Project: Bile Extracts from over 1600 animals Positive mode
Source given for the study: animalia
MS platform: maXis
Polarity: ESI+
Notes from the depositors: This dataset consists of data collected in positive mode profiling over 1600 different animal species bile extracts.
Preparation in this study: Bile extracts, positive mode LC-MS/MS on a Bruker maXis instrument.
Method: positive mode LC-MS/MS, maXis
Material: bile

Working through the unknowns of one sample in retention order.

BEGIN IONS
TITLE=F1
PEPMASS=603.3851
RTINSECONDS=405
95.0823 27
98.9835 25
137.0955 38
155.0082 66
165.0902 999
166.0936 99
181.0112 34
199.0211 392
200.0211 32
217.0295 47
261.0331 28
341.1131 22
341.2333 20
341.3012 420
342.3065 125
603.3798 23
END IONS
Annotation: Tentative composition C33H56NaO8+. This scan alone may not settle the call.
Peak formulas, by exact mass: 199.0211 C6H8NaO6+; 341.3012 C21H41O3+; 603.3798 C33H56NaO8+ (precursor)

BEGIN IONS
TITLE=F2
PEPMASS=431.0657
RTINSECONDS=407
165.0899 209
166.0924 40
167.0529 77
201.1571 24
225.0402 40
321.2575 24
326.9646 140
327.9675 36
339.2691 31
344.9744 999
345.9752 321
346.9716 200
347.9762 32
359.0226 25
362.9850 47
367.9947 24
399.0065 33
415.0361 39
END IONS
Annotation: Reads as inorganic or metal-containing ion.

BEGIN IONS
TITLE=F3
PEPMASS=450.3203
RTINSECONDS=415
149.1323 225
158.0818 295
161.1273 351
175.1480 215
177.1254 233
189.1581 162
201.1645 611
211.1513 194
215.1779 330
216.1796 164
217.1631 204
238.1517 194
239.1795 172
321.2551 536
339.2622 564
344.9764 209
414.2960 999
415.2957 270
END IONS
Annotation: Likely Glycoursodeoxycholic acid, CC(CCC(=O)NCC(=O)O)C1CCC2C3C(O)CC4CC(O)CCC4(C)C3CCC12C (C26H43NO5, [M+H]+).
Ranked candidates for C26H43NO5 [M+H]+: Glycoursodeoxycholic acid, CC(CCC(=O)NCC(=O)O)C1CCC2C3C(O)CC4CC(O)CCC4(C)C3CCC12C 0.81; glycodeoxycholic acid, CC(CCC(=O)NCC(=O)O)C1CCC2C3CCC4CC(O)CCC4(C)C3CC(O)C12C 0.03; other 0.16
Peak formulas, by exact mass: 149.1323 C11H17+; 158.0818 C7H12NO3+ from *C(C)CCC(=O)NCC(=O)O; 175.1480 C13H19+; 177.1254 C12H17O+; 201.1645 C15H21+; 215.1779 C16H23+; 239.1795 C18H23+; 321.2551 C24H33+ (loss of C2H11NO5); 414.2960 C26H40NO3+ (loss of 2 H2O)

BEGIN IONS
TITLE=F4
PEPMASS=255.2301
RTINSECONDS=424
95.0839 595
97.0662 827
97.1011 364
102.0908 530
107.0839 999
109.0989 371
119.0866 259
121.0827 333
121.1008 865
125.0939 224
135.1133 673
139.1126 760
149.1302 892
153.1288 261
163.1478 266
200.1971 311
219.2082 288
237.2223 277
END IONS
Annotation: Ion formula C16H31O2+; adduct and structure open. This scan alone may not settle the call.
Peak formulas, by exact mass: 95.0839 C7H11+ (loss of C9H20O2); 97.0662 C6H9O+ (loss of C10H22O); 97.1011 C7H13+ (loss of C9H18O2); 107.0839 C8H11+ (loss of C8H20O2); 119.0866 C9H11+ (loss of C7H20O2); 121.1008 C9H13+ (loss of C7H18O2); 139.1126 C9H15O+ (loss of C7H16O); 153.1288 C10H17O+ (loss of C6H14O); 219.2082 C16H27+ (loss of 2 H2O); 237.2223 C16H29O+ (loss of H2O)

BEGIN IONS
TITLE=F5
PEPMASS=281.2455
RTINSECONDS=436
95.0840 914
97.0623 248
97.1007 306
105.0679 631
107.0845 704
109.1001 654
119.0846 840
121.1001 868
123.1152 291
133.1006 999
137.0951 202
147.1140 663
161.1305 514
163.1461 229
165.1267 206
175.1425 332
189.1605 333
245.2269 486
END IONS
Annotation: Ion formula C18H33O2+; adduct and structure open. This scan alone may not settle the call.
Peak formulas, by exact mass: 95.0840 C7H11+ (loss of C11H22O2); 97.1007 C7H13+ (loss of C11H20O2); 107.0845 C8H11+ (loss of C10H22O2); 109.1001 C8H13+ (loss of C10H20O2); 119.0846 C9H11+ (loss of C9H22O2); 121.1001 C9H13+ (loss of C9H20O2); 123.1152 C9H15+ (loss of C9H18O2); 133.1006 C10H13+ (loss of C8H20O2); 137.0951 C9H13O+ (loss of C9H20O); 163.1461 C12H19+ (loss of C6H14O2); 165.1267 C11H17O+ (loss of C7H16O); 245.2269 C18H29+ (loss of 2 H2O)

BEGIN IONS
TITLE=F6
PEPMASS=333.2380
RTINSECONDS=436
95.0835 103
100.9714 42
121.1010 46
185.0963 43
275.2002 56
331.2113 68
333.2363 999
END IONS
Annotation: Ion formula C19H34NaO3+; adduct and structure open. This ion alone may not settle the call.

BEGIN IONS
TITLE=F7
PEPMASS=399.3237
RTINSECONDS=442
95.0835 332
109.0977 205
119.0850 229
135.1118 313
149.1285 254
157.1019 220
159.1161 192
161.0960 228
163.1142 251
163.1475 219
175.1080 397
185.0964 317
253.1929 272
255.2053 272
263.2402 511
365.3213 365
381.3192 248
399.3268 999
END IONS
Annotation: Tentative composition C27H43O2+.

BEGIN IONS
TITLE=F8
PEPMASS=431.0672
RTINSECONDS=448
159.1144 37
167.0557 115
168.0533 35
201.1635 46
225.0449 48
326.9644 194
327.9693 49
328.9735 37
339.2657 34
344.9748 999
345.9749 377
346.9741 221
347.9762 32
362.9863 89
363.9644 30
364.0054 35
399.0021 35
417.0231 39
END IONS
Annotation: Reads as inorganic or metal-containing ion.

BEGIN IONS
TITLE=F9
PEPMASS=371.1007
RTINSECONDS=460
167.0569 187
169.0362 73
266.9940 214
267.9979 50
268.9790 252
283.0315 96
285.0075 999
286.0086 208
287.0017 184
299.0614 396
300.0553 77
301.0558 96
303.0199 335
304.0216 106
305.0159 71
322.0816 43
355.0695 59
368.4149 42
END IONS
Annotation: Reads as siloxane background ion.

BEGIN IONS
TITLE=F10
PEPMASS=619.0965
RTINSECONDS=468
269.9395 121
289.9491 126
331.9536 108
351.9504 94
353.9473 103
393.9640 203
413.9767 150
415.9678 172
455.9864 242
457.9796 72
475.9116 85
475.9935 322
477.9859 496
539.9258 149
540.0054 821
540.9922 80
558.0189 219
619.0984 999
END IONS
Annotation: Reads as inorganic or metal-containing ion.

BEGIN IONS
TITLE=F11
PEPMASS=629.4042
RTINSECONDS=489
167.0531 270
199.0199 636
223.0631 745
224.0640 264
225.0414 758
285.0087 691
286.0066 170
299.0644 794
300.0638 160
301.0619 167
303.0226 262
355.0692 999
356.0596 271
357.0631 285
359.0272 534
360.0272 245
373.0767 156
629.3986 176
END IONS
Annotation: Reads as siloxane background ion.

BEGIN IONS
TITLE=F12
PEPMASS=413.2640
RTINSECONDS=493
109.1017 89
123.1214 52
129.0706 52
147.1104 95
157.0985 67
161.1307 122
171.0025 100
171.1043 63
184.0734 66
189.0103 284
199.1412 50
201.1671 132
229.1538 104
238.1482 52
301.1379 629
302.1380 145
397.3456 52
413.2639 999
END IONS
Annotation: Tentatively Dioctyl Phthalate, CCCCCCCCOC(=O)c1ccccc1C(=O)OCCCCCCCC or a related isomer (C24H38O4, [M+Na]+).
Ranked candidates for C24H38O4 [M+Na]+: Dioctyl Phthalate, CCCCCCCCOC(=O)c1ccccc1C(=O)OCCCCCCCC 0.58; Diisooctyl phthalate, CC(C)CCCCCOC(=O)c1ccccc1C(=O)OCCCCCC(C)C 0.06; other 0.36
Peak formulas, by exact mass: 109.1017 C8H13+; 129.0706 C10H9+; 229.1538 C14H22NaO+ (loss of C10H16O3); 301.1379 C16H22NaO4+ (loss of C8H16); 413.2639 C24H38NaO4+ (precursor)

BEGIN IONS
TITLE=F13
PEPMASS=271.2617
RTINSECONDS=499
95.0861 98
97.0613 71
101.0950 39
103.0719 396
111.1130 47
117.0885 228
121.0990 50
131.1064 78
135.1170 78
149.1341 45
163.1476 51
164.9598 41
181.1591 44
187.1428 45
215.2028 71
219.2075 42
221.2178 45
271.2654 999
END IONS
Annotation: Ion formula C17H35O2+; adduct and structure open. This scan alone may not settle the call.

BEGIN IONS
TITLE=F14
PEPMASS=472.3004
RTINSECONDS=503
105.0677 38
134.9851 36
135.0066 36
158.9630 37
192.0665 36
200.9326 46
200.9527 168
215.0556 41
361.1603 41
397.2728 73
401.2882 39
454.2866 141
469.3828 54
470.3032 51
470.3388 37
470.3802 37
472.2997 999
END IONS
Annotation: Tentative composition C26H43NNaO5+. This scan alone may not settle the call.

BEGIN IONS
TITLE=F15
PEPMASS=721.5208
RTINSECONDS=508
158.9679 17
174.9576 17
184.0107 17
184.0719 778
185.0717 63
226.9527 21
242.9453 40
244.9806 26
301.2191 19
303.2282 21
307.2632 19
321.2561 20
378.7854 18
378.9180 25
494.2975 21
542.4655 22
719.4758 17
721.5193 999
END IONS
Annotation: Tentative composition C41H74N2O6P+. This scan alone may not settle the call.
Peak formulas, by exact mass: 184.0719 C5H15NO4P+; 721.5193 C41H74N2O6P+ (precursor)

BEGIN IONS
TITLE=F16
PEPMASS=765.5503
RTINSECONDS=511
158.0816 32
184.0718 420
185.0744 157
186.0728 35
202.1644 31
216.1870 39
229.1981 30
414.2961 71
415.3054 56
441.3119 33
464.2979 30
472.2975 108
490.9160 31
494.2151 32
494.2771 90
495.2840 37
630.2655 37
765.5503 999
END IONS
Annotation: Tentatively the lipid SM 38:6;O3 (C43H77N2O7P, [M+H]+). This scan alone may not settle the call.
Peak formulas, by exact mass: 158.0816 C7H12NO3+; 184.0718 C5H15NO4P+; 495.2840 C27H44O6P+; 765.5503 C43H78N2O7P+ (precursor)

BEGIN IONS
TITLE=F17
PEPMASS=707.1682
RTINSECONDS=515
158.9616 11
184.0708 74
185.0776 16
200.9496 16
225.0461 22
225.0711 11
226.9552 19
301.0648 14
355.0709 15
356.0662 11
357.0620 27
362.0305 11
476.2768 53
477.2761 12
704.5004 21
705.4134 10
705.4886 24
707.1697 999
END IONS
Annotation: Reads as siloxane background ion. This scan alone may not settle the call.

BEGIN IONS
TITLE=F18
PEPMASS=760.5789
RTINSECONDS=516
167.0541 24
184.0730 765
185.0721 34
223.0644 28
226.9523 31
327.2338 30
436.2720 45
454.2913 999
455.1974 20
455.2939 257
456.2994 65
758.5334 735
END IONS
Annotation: C42H83NO8P+; most likely C42H82NO8P as [M+H]+. No structure assigned. This scan alone may not settle the call.
Peak formulas, by exact mass: 184.0730 C5H15NO4P+; 454.2913 C21H45NO7P+

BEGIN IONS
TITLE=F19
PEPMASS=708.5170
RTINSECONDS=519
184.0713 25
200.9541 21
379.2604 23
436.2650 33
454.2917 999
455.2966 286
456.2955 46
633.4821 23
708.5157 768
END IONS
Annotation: Tentatively CCCCCCC=CCCCCCCCC(=O)OC1CCC2(C)C(CCC3C2CC(O)C2(C)C(C(C)CCC(=O)NCC(=O)O)CCC32)C1 or a related isomer (C42H71NO6, [M+Na]+).
Ranked candidates for C42H71NO6 [M+Na]+: CCCCCCC=CCCCCCCCC(=O)OC1CCC2(C)C(CCC3C2CC(O)C2(C)C(C(C)CCC(=O)NCC(=O)O)CCC32)C1 0.70; CCCCCCC=CCCCCCCCC(=O)OC1CC2C(CCC3CC(O)CCC32C)C2CCC(C(C)CCC(=O)NCC(=O)O)C12C (in silico) 0.03; other 0.27

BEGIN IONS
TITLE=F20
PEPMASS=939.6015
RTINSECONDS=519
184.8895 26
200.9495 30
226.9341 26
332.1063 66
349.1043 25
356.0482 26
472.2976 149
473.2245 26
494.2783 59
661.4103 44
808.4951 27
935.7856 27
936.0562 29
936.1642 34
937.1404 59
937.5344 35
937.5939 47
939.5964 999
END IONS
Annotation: Tentatively the lipid PI 42:6 (C51H87O13P, [M+H]+). This scan alone may not settle the call.

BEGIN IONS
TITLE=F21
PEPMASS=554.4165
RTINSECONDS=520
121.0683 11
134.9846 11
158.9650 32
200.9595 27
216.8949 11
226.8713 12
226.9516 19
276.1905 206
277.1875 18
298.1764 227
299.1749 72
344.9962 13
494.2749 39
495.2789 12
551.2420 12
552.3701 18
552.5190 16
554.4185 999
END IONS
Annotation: C33H57NNaO4+; most likely C33H57NO4 as [M+Na]+. No structure assigned. This ion alone may not settle the call.
Peak formulas, by exact mass: 276.1905 C15H27NNaO2+; 554.4185 C33H57NNaO4+ (precursor)

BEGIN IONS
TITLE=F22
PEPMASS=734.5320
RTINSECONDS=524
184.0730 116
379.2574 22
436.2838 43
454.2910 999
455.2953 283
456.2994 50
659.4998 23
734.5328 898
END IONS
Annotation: Tentatively CCCCCC=CCC=CCCCCCCCC(=O)OC1CCC2(C)C(CCC3C2CC(O)C2(C)C(C(C)CCC(=O)NCC(=O)O)CCC32)C1 or a related isomer (C44H73NO6, [M+Na]+).
Ranked candidates for C44H73NO6 [M+Na]+: CCCCCC=CCC=CCCCCCCCC(=O)OC1CCC2(C)C(CCC3C2CC(O)C2(C)C(C(C)CCC(=O)NCC(=O)O)CCC32)C1 0.70; CCCCCC=CCC=CCCCCCCCC(=O)OC1CC2C(CCC3CC(O)CCC32C)C2CCC(C(C)CCC(=O)NCC(=O)O)C12C (in silico) 0.04; other 0.26
Peak formulas, by exact mass: 184.0730 C10H11NNaO+; 734.5328 C44H73NNaO6+ (precursor)

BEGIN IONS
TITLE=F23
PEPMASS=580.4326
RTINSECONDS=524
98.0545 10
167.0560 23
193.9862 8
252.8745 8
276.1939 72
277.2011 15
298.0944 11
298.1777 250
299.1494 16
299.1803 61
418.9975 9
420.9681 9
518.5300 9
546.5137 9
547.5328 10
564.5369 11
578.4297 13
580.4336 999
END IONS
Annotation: Tentative formulas, best first: C30H63NO7P+ (score 0.51, explains 61%). Top candidate: [M+H]+ of C30H62NO7P.

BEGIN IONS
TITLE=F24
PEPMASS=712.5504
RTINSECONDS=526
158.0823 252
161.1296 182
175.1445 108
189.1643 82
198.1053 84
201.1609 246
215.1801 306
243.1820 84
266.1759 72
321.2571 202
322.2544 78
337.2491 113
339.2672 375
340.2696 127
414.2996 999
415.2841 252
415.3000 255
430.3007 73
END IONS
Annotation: Tentatively CCCCCC=CCC=CCCCCCCCC(=O)OC1CCC2(C)C(CCC3C2CC(O)C2(C)C(C(C)CCC(=O)NCC(=O)O)CCC32)C1 or a related isomer (C44H73NO6, [M+H]+).
Ranked candidates for C44H73NO6 [M+H]+: CCCCCC=CCC=CCCCCCCCC(=O)OC1CCC2(C)C(CCC3C2CC(O)C2(C)C(C(C)CCC(=O)NCC(=O)O)CCC32)C1 0.54; other 0.46
Peak formulas, by exact mass: 158.0823 C7H12NO3+; 189.1643 C14H21+; 215.1801 C16H23+; 266.1759 C15H24NO3+; 321.2571 C24H33+; 322.2544 C23H32N+; 337.2491 C24H33O+; 339.2672 C24H35O+; 414.2996 C26H40NO3+; 415.2841 C26H39O4+

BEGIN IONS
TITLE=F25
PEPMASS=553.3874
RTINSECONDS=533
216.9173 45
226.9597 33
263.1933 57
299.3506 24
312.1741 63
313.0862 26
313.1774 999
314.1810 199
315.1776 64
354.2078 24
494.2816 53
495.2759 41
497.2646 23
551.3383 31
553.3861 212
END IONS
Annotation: Tentative composition C30H58NaO5S+.
Ranked candidates for C30H58O5S [M+Na]+: Didodecyl 3,3'-sulphinylbispropionate, CCCCCCCCCCCCOC(=O)CC[S+]([O-])CCC(=O)OCCCCCCCCCCCC 0.37; other 0.63
Peak formulas, by exact mass: 313.1774 C15H30NaO3S+; 553.3861 C30H58NaO5S+ (precursor)
